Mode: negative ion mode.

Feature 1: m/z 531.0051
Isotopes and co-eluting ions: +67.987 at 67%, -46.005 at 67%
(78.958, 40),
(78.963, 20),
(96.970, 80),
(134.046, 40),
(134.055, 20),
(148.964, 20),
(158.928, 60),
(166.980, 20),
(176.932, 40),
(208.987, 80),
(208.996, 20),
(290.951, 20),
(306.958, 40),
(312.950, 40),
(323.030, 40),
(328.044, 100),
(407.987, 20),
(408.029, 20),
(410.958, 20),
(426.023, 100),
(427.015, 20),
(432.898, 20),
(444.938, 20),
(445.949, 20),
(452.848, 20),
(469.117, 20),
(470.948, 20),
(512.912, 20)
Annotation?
Reads as inorganic or metal-containing ion. (p = 0.65). Observed at 476 s.

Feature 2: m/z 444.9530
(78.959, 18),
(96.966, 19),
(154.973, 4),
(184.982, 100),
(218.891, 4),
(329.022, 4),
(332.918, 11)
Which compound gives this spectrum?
Reads as inorganic or metal-containing ion. (p = 0.65) The spectrum may be mixed. Observed at 476 s.

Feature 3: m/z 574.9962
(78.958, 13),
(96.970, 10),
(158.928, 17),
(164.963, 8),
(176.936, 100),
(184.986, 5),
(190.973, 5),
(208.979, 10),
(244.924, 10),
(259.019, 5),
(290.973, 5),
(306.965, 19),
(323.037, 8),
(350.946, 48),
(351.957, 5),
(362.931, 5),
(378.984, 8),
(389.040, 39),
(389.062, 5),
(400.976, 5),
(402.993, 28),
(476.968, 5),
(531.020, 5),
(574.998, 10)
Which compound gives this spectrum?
Reads as inorganic or metal-containing ion. (p = 0.65). Observed at 478 s.

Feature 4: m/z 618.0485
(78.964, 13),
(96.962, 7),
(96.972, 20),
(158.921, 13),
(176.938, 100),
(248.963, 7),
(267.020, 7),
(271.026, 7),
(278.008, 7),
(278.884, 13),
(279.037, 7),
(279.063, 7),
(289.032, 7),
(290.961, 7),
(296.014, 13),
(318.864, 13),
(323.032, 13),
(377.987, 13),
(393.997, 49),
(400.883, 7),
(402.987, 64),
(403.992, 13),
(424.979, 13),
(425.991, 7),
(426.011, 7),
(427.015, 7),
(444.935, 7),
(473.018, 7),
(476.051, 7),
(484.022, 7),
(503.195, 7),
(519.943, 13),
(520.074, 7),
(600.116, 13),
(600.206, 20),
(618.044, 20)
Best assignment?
Tentative composition C16H22N5O17P2-. The spectrum may be mixed. Observed at 479 s.

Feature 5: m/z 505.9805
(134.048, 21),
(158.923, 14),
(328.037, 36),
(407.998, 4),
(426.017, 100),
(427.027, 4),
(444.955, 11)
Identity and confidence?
Tentative composition C10H14N5O13P2S-. A better scan would help confirm this. Observed at 476 s.

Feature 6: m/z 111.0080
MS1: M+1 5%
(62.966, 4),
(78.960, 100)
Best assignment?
Likely formula C5H4O3 ([M-H]-, ion C5H3O3-). Some main peaks are unassigned, so the spectrum may be mixed. Observed at 476 s.

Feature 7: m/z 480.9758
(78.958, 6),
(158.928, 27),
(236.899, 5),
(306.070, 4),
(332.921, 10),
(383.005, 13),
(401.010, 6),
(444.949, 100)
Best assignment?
Reads as inorganic or metal-containing ion. (p = 0.80). Observed at 476 s.

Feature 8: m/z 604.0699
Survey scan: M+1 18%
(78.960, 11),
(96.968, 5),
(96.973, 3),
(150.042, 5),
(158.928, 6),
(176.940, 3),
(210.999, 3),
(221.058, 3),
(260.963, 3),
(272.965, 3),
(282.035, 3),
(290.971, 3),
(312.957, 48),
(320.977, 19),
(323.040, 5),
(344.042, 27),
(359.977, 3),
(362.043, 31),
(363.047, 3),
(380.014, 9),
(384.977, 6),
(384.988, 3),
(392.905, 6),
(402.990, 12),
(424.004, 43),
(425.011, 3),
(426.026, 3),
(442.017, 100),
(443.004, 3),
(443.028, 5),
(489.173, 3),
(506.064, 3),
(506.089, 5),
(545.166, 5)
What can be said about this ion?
Mass differences fit C6H10O5 to 442.017, C6H12O6 to 424.004. Formula: undetermined. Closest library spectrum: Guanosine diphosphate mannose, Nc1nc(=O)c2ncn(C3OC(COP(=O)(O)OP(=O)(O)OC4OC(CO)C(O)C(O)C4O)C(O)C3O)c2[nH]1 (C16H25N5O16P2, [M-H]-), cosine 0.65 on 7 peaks; too weak to name it. Observed at 476 s.

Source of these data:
Organism: Homo sapiens
Acquired on: ABI Sciex 6600 TripleTOF
Run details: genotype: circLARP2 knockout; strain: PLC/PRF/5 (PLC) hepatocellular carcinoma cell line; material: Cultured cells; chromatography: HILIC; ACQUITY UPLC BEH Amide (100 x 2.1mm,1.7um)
Dataset: A Mammalian Conserved Circular RNA CircLARP2 Regulates Hepatocellular Carcinoma Metastasis and Lipid Metabolism (Part 1)
